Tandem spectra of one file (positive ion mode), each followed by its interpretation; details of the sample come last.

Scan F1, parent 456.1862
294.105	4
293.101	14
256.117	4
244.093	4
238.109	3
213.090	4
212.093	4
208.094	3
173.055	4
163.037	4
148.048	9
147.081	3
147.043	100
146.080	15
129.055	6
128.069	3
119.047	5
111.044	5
Ion C21H30NO10+, likely [M+H]+ of C21H29NO10; structure open. Retention 4.3 min.
Peak assignments: 111.044 C6H7O2+; 129.055 C6H9O3+; 146.080 C6H12NO3+; 147.043 C9H7O2+; 293.101 C15H17O6+

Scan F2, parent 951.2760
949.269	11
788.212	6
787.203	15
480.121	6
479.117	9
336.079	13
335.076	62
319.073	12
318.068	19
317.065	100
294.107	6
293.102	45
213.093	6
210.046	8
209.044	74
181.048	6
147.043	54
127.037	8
Best ion formula, uncertain: C43H51O24+. Retention 4.6 min.
Peak assignments: 147.043 C9H7O2+; 181.048 C9H9O4+; 209.044 C10H9O5+; 293.102 C15H17O6+; 317.065 C16H13O7+; 335.076 C16H15O8+; 479.117 C22H23O12+; 787.203 C37H39O19+

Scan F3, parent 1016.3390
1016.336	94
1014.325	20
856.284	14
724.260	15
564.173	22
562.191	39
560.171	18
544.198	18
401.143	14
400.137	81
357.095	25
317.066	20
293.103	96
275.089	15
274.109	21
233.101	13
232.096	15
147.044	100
Best ion formula, uncertain: C48H58NO23+. This scan alone may not settle the call. Retention 4.5 min.
Peak assignments: 147.044 C9H7O2+; 232.096 C13H14NO3+; 233.101 C10H17O6+; 275.089 C15H15O5+; 293.103 C15H17O6+; 317.066 C16H13O7+; 357.095 C19H17O7+; 400.137 C21H22NO7+; 562.191 C27H32NO12+; 1016.336 precursor

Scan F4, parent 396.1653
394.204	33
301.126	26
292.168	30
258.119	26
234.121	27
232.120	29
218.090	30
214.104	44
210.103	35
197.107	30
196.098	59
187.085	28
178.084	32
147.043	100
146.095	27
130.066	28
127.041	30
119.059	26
Best ion formula, uncertain: C19H26NO8+. This scan alone may not settle the call. Retention 4.7 min.

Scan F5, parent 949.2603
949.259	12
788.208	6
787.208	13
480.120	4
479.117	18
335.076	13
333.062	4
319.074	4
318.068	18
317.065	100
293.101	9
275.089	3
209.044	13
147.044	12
[M]+ of C43H49O24; a weak lead is COc1cc(-c2[o+]c3cc(O)cc(OC4OC(CO)C(O)C(O)C4O)c3cc2OC2OC(COC3OC(C)C(OC(=O)C=Cc4ccc(O)c(O)c4)C(O)C3O)C(O)C(O)C2O)cc(O)c1O or something close to it. Retention 4.6 min.
Peak assignments: 147.044 C9H7O2+; 209.044 C10H9O5+; 293.101 C15H17O6+; 317.065 C16H13O7+; 333.062 C16H13O8+; 335.076 C16H15O8+; 479.117 C22H23O12+; 787.208 C37H39O19+; 949.259 precursor
Chance of each structure for C43H49O24 [M]+: COc1cc(-c2[o+]c3cc(O)cc(OC4OC(CO)C(O)C(O)C4O)c3cc2OC2OC(COC3OC(C)C(OC(=O)C=Cc4ccc(O)c(O)c4)C(O)C3O)C(O)C(O)C2O)cc(O)c1O: 0.38; COc1cc(-c2[o+]c3cc(O)cc(OC4OC(CO)C(O)C(O)C4O)c3cc2OC2OC(COC3OC(C)C(O)C(O)C3O)C(O)C(OC(=O)C=Cc3ccc(O)c(O)c3)C2O)cc(O)c1O: 0.06; something else: 0.56

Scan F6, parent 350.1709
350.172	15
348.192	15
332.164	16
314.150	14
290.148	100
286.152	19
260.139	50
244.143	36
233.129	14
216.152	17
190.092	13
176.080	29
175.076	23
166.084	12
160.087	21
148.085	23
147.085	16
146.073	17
Ion C17H24N3O5+, likely [M+H]+ of C17H23N3O5; structure open. This scan alone may not settle the call. Retention 4.4 min.
Peak assignments: 146.073 C10H10O+•; 148.085 C8H10N3+; 160.087 C9H10N3+; 175.076 C11H11O2+; 176.080 C9H10N3O+; 216.152 C15H20O+•; 233.129 C13H17N2O2+; 244.143 C14H18N3O+; 260.139 C14H18N3O2+; 286.152 C13H22N2O5+•; 290.148 C15H20N3O3+; 314.150 C17H20N3O3+; 350.172 precursor

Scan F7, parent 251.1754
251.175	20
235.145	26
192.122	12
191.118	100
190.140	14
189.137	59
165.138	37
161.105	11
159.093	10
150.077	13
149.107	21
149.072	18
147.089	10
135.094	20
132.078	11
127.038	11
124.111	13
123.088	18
Ion C14H23N2O2+, likely [M+H]+ of C14H22N2O2; structure open. Retention 4.2 min.
Peak assignments: 124.111 C8H14N+; 149.072 C8H9N2O+; 149.107 C9H13N2+; 165.138 C10H17N2+; 189.137 C12H17N2+; 191.118 C11H15N2O+; 235.145 C13H19N2O2+; 251.175 precursor

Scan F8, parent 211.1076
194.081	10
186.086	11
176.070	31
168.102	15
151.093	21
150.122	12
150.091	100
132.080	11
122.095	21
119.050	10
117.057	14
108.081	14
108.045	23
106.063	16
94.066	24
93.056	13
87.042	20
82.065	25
Ion C10H15N2O3+, likely [M+H]+ of C10H14N2O3; structure open. Retention 4.2 min.
Peak assignments: 82.065 C5H8N+; 93.056 C6H7N+•; 94.066 C6H8N+; 108.045 C6H6NO+; 108.081 C7H10N+; 117.057 C8H7N+•; 119.050 C8H7O+; 132.080 C9H10N+; 150.091 C9H12NO+; 168.102 C9H14NO2+; 176.070 C10H10NO2+; 194.081 C10H12NO3+

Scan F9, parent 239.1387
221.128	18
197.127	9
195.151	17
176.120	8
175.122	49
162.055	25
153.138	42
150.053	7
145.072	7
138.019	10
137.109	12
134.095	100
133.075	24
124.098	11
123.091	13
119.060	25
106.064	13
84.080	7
Ion C12H19N2O3+, likely [M+H]+ of C12H18N2O3; structure open. Retention 4.1 min.
Peak assignments: 84.080 C5H10N+; 106.064 C7H8N+; 119.060 C7H7N2+; 123.091 C7H11N2+; 133.075 C8H9N2+; 134.095 C9H12N+; 138.019 C6H4NO3+; 153.138 C9H17N2+; 162.055 C9H8NO2+; 175.122 C11H15N2+; 197.127 C10H17N2O2+; 221.128 C12H17N2O2+

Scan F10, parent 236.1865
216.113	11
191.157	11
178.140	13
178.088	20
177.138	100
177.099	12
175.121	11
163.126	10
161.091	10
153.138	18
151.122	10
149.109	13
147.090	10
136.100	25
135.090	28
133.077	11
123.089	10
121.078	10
Ion C12H22N5+, likely [M+H]+ of C12H21N5; structure open. This scan alone may not settle the call. Retention 4.3 min.
Peak assignments: 133.077 C8H9N2+; 135.090 C8H11N2+; 136.100 C8H12N2+•; 151.122 C9H15N2+; 153.138 C9H17N2+; 175.121 C11H15N2+; 177.138 C11H17N2+

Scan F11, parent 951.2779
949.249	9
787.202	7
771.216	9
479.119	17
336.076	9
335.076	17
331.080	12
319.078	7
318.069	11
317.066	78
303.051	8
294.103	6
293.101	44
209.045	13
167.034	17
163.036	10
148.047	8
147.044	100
Ion C43H51O24+, likely [M+H]+ of C43H50O24; structure open. Class: Flavonoids. Retention 4.8 min.
Peak assignments: 147.044 C9H7O2+; 167.034 C8H7O4+; 209.045 C10H9O5+; 293.101 C15H17O6+; 303.051 C15H11O7+; 317.066 C16H13O7+; 319.078 C16H15O7+; 331.080 C17H15O7+; 335.076 C16H15O8+; 479.119 C22H23O12+; 787.202 C37H39O19+

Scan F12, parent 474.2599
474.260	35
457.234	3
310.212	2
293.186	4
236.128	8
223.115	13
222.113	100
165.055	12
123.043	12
[M+H]+ of C25H35N3O6, probably Di-dihydrocaffeoyl spermidine, O=C(CCc1ccc(O)c(O)c1)NCCCCNCCCNC(=O)CCc1ccc(O)c(O)c1. Class: Phenols. Retention 4.2 min.
Peak assignments: 123.043 C7H7O2+ (*Cc1ccc(O)c(O)c1); 165.055 C9H9O3+ (*C(=O)CCc1ccc(O)c(O)c1); 222.113 C12H16NO3+ (*CCCNC(=O)CCc1ccc(O)c(O)c1); 236.128 C13H18NO3+ (*CCCCNC(=O)CCc1ccc(O)c(O)c1); 474.260 precursor
Chance of each structure for C25H35N3O6 [M+H]+: Di-dihydrocaffeoyl spermidine, O=C(CCc1ccc(O)c(O)c1)NCCCCNCCCNC(=O)CCc1ccc(O)c(O)c1: 0.81; NCCCCN(CCCNC(=O)CCc1ccc(O)c(O)c1)C(=O)CCc1ccc(O)c(O)c1: 0.06; NCCCNCCCCN(C(=O)CCc1ccc(O)c(O)c1)C(=O)CCc1ccc(O)c(O)c1: 0.03; NCCCN(CCCCNC(=O)CCc1ccc(O)c(O)c1)C(=O)CCc1ccc(O)c(O)c1: 0.03; something else: 0.07

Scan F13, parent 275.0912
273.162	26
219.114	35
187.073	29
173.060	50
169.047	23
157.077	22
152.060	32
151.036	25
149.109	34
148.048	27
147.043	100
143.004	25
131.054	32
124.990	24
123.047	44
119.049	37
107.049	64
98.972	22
Ion C15H15O5+, likely [M+H]+ of C15H14O5; structure open. Much of the strong signal is not assigned to this ion. Retention 4.5 min.

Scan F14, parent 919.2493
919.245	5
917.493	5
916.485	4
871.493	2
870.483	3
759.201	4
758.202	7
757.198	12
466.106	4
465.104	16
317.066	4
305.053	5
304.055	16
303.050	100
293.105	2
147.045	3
[M]+ of C42H47O23; a weak lead is Delphinidin-3-coumaroyl rutinoside-5-glucoside, CC1OC(OCC2OC(Oc3cc4c(OC5OC(CO)C(O)C(O)C5O)cc(O)cc4[o+]c3-c3cc(O)c(O)c(O)c3)C(O)C(O)C2O)C(O)C(O)C1OC(=O)C=Cc1ccc(O)cc1 or something close to it. Retention 4.6 min.
Peak assignments: 303.050 C15H11O7+; 317.066 C16H13O7+; 757.198 C36H37O18+; 919.245 precursor
Chance of each structure for C42H47O23 [M]+: Delphinidin-3-coumaroyl rutinoside-5-glucoside, CC1OC(OCC2OC(Oc3cc4c(OC5OC(CO)C(O)C(O)C5O)cc(O)cc4[o+]c3-c3cc(O)c(O)c(O)c3)C(O)C(O)C2O)C(O)C(O)C1OC(=O)C=Cc1ccc(O)cc1: 0.52; CC1OC(OCC2OC(Oc3cc4c(OC5OC(CO)C(O)C(O)C5O)cc(O)cc4[o+]c3-c3cc(O)c(O)c(O)c3)C(O)C(O)C2O)C(O)C(OC(=O)C=Cc2ccc(O)cc2)C1O: 0.04; something else: 0.44

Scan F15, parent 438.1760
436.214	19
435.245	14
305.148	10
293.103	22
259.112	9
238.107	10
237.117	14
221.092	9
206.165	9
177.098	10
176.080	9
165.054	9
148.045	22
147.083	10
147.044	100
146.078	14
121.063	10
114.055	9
Best ion formula, uncertain: C21H28NO9+. This ion alone may not settle the call. Retention 4.3 min.
Peak assignments: 114.055 C5H8NO2+; 121.063 C8H9O+; 147.044 C9H7O2+; 165.054 C9H9O3+; 238.107 C12H16NO4+; 259.112 C19H15O+; 293.103 C15H17O6+

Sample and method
Sample origin: Solanum tuberosum
Instrument: maXis Impact
Sample metadata: material: potato tuber; flesh color: Purple; method: C18 reversed-phase, positive polarity, maXis Impact; strain: Purple Majesty; treatment: Chips
Study: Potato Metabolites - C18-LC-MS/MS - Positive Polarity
